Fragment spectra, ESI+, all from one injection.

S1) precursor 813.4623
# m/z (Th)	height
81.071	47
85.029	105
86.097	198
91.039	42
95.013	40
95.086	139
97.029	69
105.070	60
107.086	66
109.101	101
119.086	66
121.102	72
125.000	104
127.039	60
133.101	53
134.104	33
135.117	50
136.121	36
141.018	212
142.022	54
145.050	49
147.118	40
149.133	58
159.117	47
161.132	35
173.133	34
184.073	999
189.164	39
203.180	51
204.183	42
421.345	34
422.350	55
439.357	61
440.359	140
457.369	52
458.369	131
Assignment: Small ions: 149.133 C11H17+, 135.117 C10H15+, 133.101 C10H13+, 127.039 C6H7O3+, 121.102 C9H13+, 119.086 C9H11+, 109.101 C8H13+, 107.086 C8H11+, 105.070 C8H9+, 97.029 C5H5O2+, 95.086 C7H11+, 86.097 C5H12N+, 85.029 C4H5O2+. It comes off at 10.7 min.

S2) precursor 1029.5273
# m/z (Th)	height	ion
71.050	122	C4H7O+
81.070	83	C6H9+
83.050	114	C5H7O+
85.029	443	C4H5O2+
93.070	74	C7H9+
95.086	310	C7H11+
105.070	103	C8H9+
107.086	174	C8H11+
109.101	216	C8H13+
119.086	159	C9H11+
121.101	145	C9H13+
123.117	85	C9H15+
129.055	107	C6H9O3+
133.101	114	C10H13+
135.117	112	C10H15+
141.018	299	C6H5O4+
147.117	173	C11H15+
149.133	95	C11H17+
159.117	81	C12H15+
161.133	135	C12H17+
163.148	75	C12H19+
173.133	89	C13H17+
175.148	111	C13H19+
177.164	127	C13H21+
187.148	79	C14H19+
189.164	162	C14H21+
191.179	80	C14H23+
201.164	155	C15H21+
203.179	150	C15H23+
215.180	86	C16H23+
217.195	131	C16H25+
243.211	77	C18H27+
257.225	77
405.352	221
423.362	999	C30H47O+
581.381	91
Assignment: Likely Pisumsaponin I, CC1OC(OC2C(OC3C(OC4CCC5(C)C(CCC6(C)C5CC=C5C7CC(C)(C)CC(OC(=O)CC(=O)O)C7(C)CCC56C)C4(C)CO)OC(C(=O)O)C(O)C3O)OC(CO)C(O)C2O)C(O)C(O)C1O or a close isomer (C51H80O21, [M+H]+). It comes off at 10.7 min.
Chance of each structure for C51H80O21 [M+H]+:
- 0.08 Pisumsaponin I, CC1OC(OC2C(OC3C(OC4CCC5(C)C(CCC6(C)C5CC=C5C7CC(C)(C)CC(OC(=O)CC(=O)O)C7(C)CCC56C)C4(C)CO)OC(C(=O)O)C(O)C3O)OC(CO)C(O)C2O)C(O)C(O)C1O
- 0.06 3-(4'O-Malonyl)Rha(1-2)Gal(1-2)GluA-Soyasaponenol B( NMR), CC1OC(OC2C(OC3C(OC4CCC5(C)C(CCC6(C)C5CC=C5C7CC(C)(C)CC(O)C7(C)CCC56C)C4(C)CO)OC(C(=O)O)C(O)C3O)OC(CO)C(O)C2O)C(O)C(O)C1OC(=O)CC(=O)O
- 0.86 something else

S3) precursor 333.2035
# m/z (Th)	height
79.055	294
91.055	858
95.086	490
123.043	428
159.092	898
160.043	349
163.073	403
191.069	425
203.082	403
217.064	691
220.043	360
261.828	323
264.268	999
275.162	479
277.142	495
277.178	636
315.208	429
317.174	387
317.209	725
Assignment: Ion formula C18H30NaO4+; adduct and structure open. This ion alone may not settle the call. It comes off at 10.7 min.

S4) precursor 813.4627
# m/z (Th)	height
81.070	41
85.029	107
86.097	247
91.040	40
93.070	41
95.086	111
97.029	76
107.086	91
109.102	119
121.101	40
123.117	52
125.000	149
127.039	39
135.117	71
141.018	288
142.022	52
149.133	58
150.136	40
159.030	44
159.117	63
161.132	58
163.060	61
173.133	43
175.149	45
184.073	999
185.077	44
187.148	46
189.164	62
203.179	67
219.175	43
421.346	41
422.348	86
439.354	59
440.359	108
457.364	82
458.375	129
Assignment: Small ions: 163.060 C6H11O5+, 149.133 C11H17+, 135.117 C10H15+, 123.117 C9H15+, 109.102 C8H13+, 107.086 C8H11+, 97.029 C5H5O2+, 95.086 C7H11+, 86.097 C5H12N+, 85.029 C4H5O2+. It comes off at 10.7 min.

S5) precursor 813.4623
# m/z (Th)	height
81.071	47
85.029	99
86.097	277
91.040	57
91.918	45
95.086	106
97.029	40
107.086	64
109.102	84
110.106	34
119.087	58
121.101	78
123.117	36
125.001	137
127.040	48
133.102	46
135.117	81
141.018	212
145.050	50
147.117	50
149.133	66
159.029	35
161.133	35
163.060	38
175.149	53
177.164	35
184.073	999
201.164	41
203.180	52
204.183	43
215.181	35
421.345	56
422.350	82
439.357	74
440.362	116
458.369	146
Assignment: Small ions: 149.133 C11H17+, 135.117 C10H15+, 121.101 C9H13+, 109.102 C8H13+, 107.086 C8H11+, 95.086 C7H11+, 86.097 C5H12N+, 85.029 C4H5O2+. It comes off at 10.5 min.

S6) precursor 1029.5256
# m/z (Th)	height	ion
71.050	148	C4H7O+
81.070	175	C6H9+
83.050	71	C5H7O+
85.029	405	C4H5O2+
93.071	78	C7H9+
95.086	303	C7H11+
105.071	86	C8H9+
107.086	138	C8H11+
109.102	229	C8H13+
111.045	106	C6H7O2+
119.086	116	C9H11+
121.102	123	C9H13+
123.117	71	C9H15+
129.055	145	C6H9O3+
133.102	173	C10H13+
135.118	89	C10H15+
141.018	266	C6H5O4+
147.117	113	C11H15+
149.133	70	C11H17+
159.117	90	C12H15+
161.133	166	C12H17+
163.148	64	C12H19+
173.134	80	C13H17+
175.149	123	C13H19+
177.165	118	C13H21+
189.165	132	C14H21+
201.163	175
203.181	132	C15H23+
217.196	100	C16H25+
227.180	69	C17H23+
229.196	132	C17H25+
243.211	72	C18H27+
255.211	82	C19H27+
269.228	76	C20H29+
405.352	268
423.362	999	C30H47O+
Assignment: Likely Pisumsaponin I, CC1OC(OC2C(OC3C(OC4CCC5(C)C(CCC6(C)C5CC=C5C7CC(C)(C)CC(OC(=O)CC(=O)O)C7(C)CCC56C)C4(C)CO)OC(C(=O)O)C(O)C3O)OC(CO)C(O)C2O)C(O)C(O)C1O or a close isomer (C51H80O21, [M+H]+). It comes off at 10.8 min.
Chance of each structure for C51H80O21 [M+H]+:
- 0.08 Pisumsaponin I, CC1OC(OC2C(OC3C(OC4CCC5(C)C(CCC6(C)C5CC=C5C7CC(C)(C)CC(OC(=O)CC(=O)O)C7(C)CCC56C)C4(C)CO)OC(C(=O)O)C(O)C3O)OC(CO)C(O)C2O)C(O)C(O)C1O
- 0.06 3-(4'O-Malonyl)Rha(1-2)Gal(1-2)GluA-Soyasaponenol B( NMR), CC1OC(OC2C(OC3C(OC4CCC5(C)C(CCC6(C)C5CC=C5C7CC(C)(C)CC(O)C7(C)CCC56C)C4(C)CO)OC(C(=O)O)C(O)C3O)OC(CO)C(O)C2O)C(O)C(O)C1OC(=O)CC(=O)O
- 0.86 something else

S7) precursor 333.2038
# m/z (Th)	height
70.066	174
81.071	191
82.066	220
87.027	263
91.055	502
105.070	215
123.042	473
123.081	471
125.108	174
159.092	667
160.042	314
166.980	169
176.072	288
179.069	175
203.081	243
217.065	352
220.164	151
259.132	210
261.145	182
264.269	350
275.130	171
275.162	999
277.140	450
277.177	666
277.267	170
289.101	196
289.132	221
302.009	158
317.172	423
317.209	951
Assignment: Small ions: 159.092 C10H11N2+, 125.108 C7H13N2+, 123.081 C8H11O+, 105.070 C8H9+, 91.055 C7H7+, 81.071 C6H9+, 70.066 C4H8N+. Commonly read as 159.092 (tryptophan immonium), 91.055 (benzyl or tropylium), 70.066 (proline immonium), though other structures fit. It comes off at 10.6 min.

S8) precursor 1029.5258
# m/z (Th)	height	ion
71.050	178	C4H7O+
81.071	121	C6H9+
83.050	111	C5H7O+
85.029	466	C4H5O2+
93.071	104	C7H9+
95.086	309	C7H11+
97.029	85	C5H5O2+
105.070	83	C8H9+
107.086	98	C8H11+
109.102	280	C8H13+
119.086	191	C9H11+
121.102	149	C9H13+
123.118	92	C9H15+
129.055	184	C6H9O3+
133.102	158	C10H13+
135.117	153	C10H15+
141.018	401	C6H5O4+
145.102	85	C11H13+
147.118	141	C11H15+
149.133	98	C11H17+
159.117	101	C12H15+
161.133	136	C12H17+
175.149	147	C13H19+
177.164	130	C13H21+
187.149	101	C14H19+
189.164	164	C14H21+
191.181	114	C14H23+
201.164	207	C15H21+
203.179	247	C15H23+
215.180	100	C16H23+
217.196	126	C16H25+
229.196	110	C17H25+
243.211	91	C18H27+
405.352	271	C30H45+
423.362	999	C30H47O+
581.383	84
Assignment: Likely Pisumsaponin I, CC1OC(OC2C(OC3C(OC4CCC5(C)C(CCC6(C)C5CC=C5C7CC(C)(C)CC(OC(=O)CC(=O)O)C7(C)CCC56C)C4(C)CO)OC(C(=O)O)C(O)C3O)OC(CO)C(O)C2O)C(O)C(O)C1O or a close isomer (C51H80O21, [M+H]+). Class: Prenol lipids. It comes off at 10.7 min.
Chance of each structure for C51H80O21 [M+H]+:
- 0.08 Pisumsaponin I, CC1OC(OC2C(OC3C(OC4CCC5(C)C(CCC6(C)C5CC=C5C7CC(C)(C)CC(OC(=O)CC(=O)O)C7(C)CCC56C)C4(C)CO)OC(C(=O)O)C(O)C3O)OC(CO)C(O)C2O)C(O)C(O)C1O
- 0.06 3-(4'O-Malonyl)Rha(1-2)Gal(1-2)GluA-Soyasaponenol B( NMR), CC1OC(OC2C(OC3C(OC4CCC5(C)C(CCC6(C)C5CC=C5C7CC(C)(C)CC(O)C7(C)CCC56C)C4(C)CO)OC(C(=O)O)C(O)C3O)OC(CO)C(O)C2O)C(O)C(O)C1OC(=O)CC(=O)O
- 0.86 something else

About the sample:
Organism listed for the study: Streptomyces
Acquired on: Q Exactive
Study: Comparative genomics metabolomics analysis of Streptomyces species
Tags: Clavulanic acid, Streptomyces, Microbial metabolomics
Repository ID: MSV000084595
